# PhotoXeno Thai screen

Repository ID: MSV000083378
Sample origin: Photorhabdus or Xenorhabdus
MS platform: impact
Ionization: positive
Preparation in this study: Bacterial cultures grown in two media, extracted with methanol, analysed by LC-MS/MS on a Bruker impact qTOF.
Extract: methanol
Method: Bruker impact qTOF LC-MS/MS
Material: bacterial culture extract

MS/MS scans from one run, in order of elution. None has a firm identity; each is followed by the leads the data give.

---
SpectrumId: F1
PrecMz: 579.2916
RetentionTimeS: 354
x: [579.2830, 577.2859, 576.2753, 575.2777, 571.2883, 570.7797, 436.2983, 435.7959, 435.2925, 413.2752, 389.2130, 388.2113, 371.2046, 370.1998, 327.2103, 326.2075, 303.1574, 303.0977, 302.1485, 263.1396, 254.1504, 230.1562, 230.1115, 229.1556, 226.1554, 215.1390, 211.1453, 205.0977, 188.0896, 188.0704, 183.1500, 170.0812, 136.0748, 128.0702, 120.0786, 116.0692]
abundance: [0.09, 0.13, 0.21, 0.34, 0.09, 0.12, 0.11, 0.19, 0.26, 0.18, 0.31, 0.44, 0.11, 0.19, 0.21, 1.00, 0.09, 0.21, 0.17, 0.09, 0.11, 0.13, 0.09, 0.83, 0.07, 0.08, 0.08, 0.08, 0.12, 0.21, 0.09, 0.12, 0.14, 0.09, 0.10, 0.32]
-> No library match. Formula: undetermined. Fragments with one fitting formula: 116.0692 C5H10NO2+.

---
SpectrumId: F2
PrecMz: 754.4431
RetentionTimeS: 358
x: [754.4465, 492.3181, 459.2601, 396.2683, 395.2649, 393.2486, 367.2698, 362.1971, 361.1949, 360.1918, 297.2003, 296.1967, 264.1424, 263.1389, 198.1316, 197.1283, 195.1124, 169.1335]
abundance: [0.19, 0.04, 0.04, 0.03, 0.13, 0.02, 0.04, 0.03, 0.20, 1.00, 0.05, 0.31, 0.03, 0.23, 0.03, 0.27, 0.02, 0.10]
ann: ["C39H60N7O8+ precursor", null, null, null, null, null, null, null, null, null, null, null, null, null, null, "C10H17N2O2+", null, "C9H17N2O+"]
-> Ion C39H60N7O8+, likely [M+H]+ of C39H59N7O8; structure open. Class: Polypeptides. (p = 0.89).
Possible structures for C39H59N7O8 [M+H]+ (probability): CC(C)C(N)C(=O)N1CCCC1C(=O)NC(C(=O)NC(C(=O)N1CCCC1C(=O)N1CCCC1C(=O)NC(Cc1ccccc1)C(=O)O)C(C)C)C(C)C (in silico): 0.12 | none of these: 0.88

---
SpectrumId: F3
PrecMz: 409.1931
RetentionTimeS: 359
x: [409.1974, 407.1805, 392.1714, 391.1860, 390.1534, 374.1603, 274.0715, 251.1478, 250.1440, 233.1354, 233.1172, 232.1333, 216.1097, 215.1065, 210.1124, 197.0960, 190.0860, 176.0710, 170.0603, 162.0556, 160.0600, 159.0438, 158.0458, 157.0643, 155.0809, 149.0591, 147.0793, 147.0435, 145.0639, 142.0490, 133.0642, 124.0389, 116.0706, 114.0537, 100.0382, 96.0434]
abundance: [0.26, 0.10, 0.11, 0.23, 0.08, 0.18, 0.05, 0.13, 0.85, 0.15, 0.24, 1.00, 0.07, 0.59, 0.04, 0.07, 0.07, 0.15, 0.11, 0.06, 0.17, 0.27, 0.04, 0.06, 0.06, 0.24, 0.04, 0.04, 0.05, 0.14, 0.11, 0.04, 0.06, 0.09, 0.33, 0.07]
ann: ["C20H29N2O7+ precursor", null, "C20H26NO7+ (loss of NH3)", "C20H27N2O6+ (loss of H2O)", null, "C20H24NO6+ (loss of H2O + NH3)", null, null, "C14H20NO3+", null, "C14H17O3+", "C14H18NO2+", null, "C14H15O2+", null, "C14H13O+", "C11H12NO2+", "C10H10NO2+", "C11H8NO+", "C9H8NO2+", "C6H10NO4+", "C10H7O2+", null, "C11H9O+", "C7H11N2O2+", "C9H9O2+", "C10H11O+", null, "C10H9O+", "C6H8NO3+", "C9H9O+", "C6H6NO2+", "C5H10NO2+", "C5H8NO2+", "C4H6NO2+", "C5H6NO+"]
-> Ion C20H29N2O7+, likely [M+H]+ of C20H28N2O7; structure open. (p = 0.84).
Possible structures (probability): Bacillcoumacin B, CC(=O)NCC(O)C(O)C(=O)NC(CC(C)C)C1Cc2cccc(O)c2C(=O)O1 as [M+H]+: 0.06 | Bacillcoumacin D, CC(C)CC(NC(=O)C(O)C1CCC(=O)O1)C1Cc2cccc(O)c2C(=O)O1 as [M+NH4]+: 0.04 | none of these: 0.90

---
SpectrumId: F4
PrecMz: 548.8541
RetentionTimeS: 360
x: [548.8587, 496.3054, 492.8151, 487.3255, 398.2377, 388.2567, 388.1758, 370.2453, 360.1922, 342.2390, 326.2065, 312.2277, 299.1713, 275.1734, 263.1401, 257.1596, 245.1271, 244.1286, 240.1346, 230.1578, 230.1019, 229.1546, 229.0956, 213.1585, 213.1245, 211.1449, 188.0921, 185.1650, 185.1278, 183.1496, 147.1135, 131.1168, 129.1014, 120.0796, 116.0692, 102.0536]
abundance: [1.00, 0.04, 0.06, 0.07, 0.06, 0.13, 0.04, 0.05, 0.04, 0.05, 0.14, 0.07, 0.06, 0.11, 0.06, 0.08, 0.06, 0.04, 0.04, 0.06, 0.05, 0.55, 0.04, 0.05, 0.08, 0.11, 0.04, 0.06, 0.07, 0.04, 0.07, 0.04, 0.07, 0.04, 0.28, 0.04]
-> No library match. Formula: undetermined. Fragments with one fitting formula: 116.0692 C5H10NO2+, 102.0536 C4H8NO2+.

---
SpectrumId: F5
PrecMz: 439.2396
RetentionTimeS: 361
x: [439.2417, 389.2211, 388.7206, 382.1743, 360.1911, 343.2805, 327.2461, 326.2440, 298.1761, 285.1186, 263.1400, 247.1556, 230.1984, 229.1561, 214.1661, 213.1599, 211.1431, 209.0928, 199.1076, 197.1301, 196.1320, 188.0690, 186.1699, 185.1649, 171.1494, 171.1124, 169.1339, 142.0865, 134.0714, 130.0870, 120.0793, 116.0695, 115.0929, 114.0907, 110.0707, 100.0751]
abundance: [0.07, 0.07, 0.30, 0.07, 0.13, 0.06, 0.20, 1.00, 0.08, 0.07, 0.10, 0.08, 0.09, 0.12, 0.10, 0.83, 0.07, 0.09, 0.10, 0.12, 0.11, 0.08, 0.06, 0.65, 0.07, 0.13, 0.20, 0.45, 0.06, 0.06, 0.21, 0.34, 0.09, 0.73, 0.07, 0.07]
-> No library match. Candidate ion formulas, none certain: C22H35N2O7+ 0.18. Fragments with one fitting formula: 116.0695 C5H10NO2+.

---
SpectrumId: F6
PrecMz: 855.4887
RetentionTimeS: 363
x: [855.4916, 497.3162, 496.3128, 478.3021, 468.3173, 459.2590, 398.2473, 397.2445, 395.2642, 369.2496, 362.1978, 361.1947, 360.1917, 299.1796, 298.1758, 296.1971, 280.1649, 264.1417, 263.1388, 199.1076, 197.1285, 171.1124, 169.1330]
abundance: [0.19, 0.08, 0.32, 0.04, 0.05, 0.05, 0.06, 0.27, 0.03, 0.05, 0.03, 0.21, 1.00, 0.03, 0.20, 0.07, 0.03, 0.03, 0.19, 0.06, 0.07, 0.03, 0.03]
ann: ["C43H67N8O10+ precursor", null, null, null, null, null, null, null, null, null, null, null, null, null, null, null, null, null, null, "C9H15N2O3+", "C10H17N2O2+", null, null]
-> Tentatively CC(C)C(NC(=O)C(NC(=O)C1CCCN1C(=O)C(N)C(C)O)C(C)C)C(=O)NC(C(=O)N1CCCC1C(=O)N1CCCC1C(=O)NC(Cc1ccccc1)C(=O)O)C(C)C or a related isomer (C43H66N8O10, [M+H]+). Class: Polypeptides. (p = 0.62).
Possible structures for C43H66N8O10 [M+H]+ (probability): CC(C)C(NC(=O)C(NC(=O)C1CCCN1C(=O)C(N)C(C)O)C(C)C)C(=O)NC(C(=O)N1CCCC1C(=O)N1CCCC1C(=O)NC(Cc1ccccc1)C(=O)O)C(C)C: 0.62 | none of these: 0.38

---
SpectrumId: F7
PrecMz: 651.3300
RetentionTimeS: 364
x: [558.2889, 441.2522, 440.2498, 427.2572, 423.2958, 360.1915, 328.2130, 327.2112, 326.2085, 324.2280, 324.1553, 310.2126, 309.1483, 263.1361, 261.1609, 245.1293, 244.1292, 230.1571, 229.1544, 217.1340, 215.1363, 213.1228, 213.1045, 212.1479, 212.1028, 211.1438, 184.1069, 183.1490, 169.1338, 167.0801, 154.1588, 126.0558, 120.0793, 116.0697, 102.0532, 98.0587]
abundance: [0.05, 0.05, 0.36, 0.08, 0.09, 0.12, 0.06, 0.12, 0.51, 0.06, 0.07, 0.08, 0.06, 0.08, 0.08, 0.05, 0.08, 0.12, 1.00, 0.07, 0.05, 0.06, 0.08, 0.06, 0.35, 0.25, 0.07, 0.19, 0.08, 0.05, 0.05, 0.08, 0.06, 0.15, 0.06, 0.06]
ann: ["C28H40N5O7+ (loss of C2H7NO3)", null, null, null, null, null, null, null, null, null, null, null, null, null, null, null, null, null, "C11H21N2O3+", "C13H17N2O+", null, "C10H17N2O3+", null, null, "C9H14N3O3+", "C11H19N2O2+", "C8H14N3O2+", "C10H19N2O+", "C9H17N2O+", "C8H11N2O2+", "C10H20N+", "C6H8NO2+", null, "C5H10NO2+", null, "C5H8NO+"]
-> Ion C30H47N6O10+, likely [M+H]+ of C30H46N6O10; structure open. A better scan would help confirm this. (p = 0.87)

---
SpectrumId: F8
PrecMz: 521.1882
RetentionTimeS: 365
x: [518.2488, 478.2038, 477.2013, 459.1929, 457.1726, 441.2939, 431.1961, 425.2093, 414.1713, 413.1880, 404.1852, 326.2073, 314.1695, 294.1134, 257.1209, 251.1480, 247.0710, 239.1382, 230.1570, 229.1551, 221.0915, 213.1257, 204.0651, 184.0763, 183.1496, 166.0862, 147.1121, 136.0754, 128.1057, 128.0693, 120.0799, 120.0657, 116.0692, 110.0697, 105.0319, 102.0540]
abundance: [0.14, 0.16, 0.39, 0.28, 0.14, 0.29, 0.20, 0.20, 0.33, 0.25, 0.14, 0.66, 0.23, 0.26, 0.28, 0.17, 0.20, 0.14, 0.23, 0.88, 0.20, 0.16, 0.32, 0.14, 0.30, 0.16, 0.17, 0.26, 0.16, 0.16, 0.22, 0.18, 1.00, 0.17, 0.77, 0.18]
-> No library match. Formula: undetermined. Mass differences fit CO2 to 477.2013, CH2O2 + H2O to 457.1726. Fragments with one fitting formula: 116.0692 C5H10NO2+, 102.0540 C4H8NO2+.

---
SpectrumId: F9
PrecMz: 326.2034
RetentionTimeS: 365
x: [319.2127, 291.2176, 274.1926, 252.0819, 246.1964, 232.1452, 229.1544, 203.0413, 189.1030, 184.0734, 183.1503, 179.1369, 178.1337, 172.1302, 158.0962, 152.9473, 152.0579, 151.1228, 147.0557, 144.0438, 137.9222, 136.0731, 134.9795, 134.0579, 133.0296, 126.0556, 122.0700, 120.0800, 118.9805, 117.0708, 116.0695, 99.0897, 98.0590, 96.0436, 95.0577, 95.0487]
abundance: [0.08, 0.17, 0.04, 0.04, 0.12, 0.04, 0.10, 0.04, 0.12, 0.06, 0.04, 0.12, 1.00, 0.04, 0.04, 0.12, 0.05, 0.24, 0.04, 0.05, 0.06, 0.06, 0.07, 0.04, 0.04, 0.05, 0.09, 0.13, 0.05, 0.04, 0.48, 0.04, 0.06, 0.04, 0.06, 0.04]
ann: [null, null, null, null, "C15H24N3+ (loss of CH4O4)", "C13H18N3O+ (loss of C3H10O3)", "C11H21N2O3+ (loss of C5H7NO)", null, null, null, "C10H19N2O+", null, "C10H16N3+", null, "C11H12N+", null, null, "C9H15N2+", "C8H7N2O+", "C9H6NO+", null, "C8H10NO+", null, "C8H8NO+", null, "C6H8NO2+", "C6H8N3+", null, null, null, "C5H10NO2+", null, "C5H8NO+", null, null, null]
-> Ion C16H28N3O4+, likely [M+H]+ of C16H27N3O4; structure open. (p = 0.75)

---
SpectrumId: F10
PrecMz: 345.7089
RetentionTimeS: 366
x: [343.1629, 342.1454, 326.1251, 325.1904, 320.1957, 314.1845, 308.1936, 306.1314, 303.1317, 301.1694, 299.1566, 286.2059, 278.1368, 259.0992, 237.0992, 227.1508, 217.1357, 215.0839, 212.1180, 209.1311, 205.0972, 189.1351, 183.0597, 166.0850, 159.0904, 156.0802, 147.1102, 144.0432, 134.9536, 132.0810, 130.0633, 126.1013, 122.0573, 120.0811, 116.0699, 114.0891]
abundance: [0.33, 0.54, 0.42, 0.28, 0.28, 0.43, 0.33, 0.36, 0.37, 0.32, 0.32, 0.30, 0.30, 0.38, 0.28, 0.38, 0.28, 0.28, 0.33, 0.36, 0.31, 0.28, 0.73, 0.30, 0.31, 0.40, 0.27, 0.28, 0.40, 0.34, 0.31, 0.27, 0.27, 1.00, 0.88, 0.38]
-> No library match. Formula: undetermined. Fragments with one fitting formula: 116.0699 C5H10NO2+.

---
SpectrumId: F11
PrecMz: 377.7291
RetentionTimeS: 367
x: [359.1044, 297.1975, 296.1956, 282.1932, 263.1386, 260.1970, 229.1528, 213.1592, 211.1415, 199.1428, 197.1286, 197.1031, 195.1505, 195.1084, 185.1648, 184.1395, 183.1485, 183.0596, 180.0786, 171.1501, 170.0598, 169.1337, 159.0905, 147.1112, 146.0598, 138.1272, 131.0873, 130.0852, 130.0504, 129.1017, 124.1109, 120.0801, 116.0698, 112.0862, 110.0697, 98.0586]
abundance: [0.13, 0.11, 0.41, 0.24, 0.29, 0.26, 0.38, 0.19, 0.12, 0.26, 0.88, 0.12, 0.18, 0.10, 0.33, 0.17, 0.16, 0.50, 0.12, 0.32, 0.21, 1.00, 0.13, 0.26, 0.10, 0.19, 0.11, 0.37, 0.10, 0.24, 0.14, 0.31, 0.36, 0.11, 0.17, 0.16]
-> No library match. Formula: undetermined. Fragments with one fitting formula: 171.1501 C9H19N2O+, 116.0698 C5H10NO2+.

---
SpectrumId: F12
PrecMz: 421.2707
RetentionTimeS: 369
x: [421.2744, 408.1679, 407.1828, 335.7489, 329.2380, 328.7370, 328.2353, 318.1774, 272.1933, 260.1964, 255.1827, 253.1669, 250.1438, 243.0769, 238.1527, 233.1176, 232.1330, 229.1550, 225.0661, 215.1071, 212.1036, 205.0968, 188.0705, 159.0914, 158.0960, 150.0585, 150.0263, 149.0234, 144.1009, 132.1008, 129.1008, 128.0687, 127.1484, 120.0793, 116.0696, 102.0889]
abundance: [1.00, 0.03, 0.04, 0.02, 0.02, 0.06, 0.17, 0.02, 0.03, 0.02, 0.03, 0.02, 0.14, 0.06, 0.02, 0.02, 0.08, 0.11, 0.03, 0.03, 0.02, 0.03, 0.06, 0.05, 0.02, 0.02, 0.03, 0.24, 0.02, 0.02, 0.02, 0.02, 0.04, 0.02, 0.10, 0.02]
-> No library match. Formula: undetermined. Fragments with one fitting formula: 127.1484 C9H19+, 116.0696 C5H10NO2+.

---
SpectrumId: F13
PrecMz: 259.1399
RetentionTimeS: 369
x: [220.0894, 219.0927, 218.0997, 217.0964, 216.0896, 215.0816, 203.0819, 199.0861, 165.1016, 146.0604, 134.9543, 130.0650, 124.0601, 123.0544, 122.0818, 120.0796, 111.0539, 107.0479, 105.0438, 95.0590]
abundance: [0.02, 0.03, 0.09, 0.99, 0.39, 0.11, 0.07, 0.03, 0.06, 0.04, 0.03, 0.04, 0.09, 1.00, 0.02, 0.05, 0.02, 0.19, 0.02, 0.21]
ann: [null, null, null, "C12H13N2O2+ (loss of C3H6)", null, "C12H11N2O2+ (loss of C3H8)", "C11H11N2O2+ (loss of C4H8)", null, "C9H13N2O+ (loss of C6H6O)", null, null, null, null, "C6H7N2O+", null, null, null, "C7H7O+", null, "C5H7N2+"]
-> Tentatively lumizinone A, CC(C)Cc1ncc(Cc2ccc(O)cc2)[nH]c1=O (C15H18N2O2, [M+H]+). A better scan would help confirm this. (p = 0.65).
Possible structures for C15H18N2O2 [M+H]+ (probability): lumizinone A, CC(C)Cc1ncc(Cc2ccc(O)cc2)[nH]c1=O: 0.65 | none of these: 0.35

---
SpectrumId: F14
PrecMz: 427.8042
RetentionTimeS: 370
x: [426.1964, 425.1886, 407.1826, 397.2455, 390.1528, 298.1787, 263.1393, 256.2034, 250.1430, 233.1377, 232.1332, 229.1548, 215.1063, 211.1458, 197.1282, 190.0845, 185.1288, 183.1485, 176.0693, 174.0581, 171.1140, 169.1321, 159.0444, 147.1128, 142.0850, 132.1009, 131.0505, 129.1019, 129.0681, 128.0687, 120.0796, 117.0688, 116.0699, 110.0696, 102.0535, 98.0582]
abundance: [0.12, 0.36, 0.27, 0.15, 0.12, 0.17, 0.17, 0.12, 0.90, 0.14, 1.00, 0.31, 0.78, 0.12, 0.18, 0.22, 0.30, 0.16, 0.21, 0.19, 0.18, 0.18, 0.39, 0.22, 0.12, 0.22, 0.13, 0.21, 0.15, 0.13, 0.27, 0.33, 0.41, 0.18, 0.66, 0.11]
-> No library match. Formula: undetermined. Fragments with one fitting formula: 116.0699 C5H10NO2+, 102.0535 C4H8NO2+.

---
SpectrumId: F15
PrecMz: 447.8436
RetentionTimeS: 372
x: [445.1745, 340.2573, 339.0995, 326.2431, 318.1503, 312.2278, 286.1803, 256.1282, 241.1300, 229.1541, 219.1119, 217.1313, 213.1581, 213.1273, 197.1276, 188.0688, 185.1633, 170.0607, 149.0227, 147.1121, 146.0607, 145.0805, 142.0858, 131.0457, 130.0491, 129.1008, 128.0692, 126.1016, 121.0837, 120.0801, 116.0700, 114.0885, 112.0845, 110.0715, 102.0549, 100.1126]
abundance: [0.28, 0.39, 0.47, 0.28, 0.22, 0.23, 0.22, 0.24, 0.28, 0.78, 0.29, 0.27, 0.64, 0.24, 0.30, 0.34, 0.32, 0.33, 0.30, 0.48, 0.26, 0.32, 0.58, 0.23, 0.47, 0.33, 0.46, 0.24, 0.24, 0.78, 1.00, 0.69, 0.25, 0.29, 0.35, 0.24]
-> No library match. Formula: undetermined. Fragments with one fitting formula: 116.0700 C5H10NO2+, 102.0549 C4H8NO2+, 100.1126 C6H14N+.

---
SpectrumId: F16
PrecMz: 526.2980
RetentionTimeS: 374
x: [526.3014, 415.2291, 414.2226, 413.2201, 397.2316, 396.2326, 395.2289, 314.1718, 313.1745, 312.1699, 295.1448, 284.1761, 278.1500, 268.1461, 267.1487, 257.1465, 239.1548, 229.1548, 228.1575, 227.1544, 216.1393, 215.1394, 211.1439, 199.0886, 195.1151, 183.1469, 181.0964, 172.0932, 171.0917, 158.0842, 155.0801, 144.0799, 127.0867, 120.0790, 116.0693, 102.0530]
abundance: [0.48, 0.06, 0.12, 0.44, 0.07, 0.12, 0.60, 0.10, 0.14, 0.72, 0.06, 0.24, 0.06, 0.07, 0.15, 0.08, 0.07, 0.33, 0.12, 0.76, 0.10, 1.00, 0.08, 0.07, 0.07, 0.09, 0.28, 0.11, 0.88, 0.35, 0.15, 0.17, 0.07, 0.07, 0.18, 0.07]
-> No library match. Formula: undetermined. Fragments with one fitting formula: 116.0693 C5H10NO2+, 102.0530 C4H8NO2+.
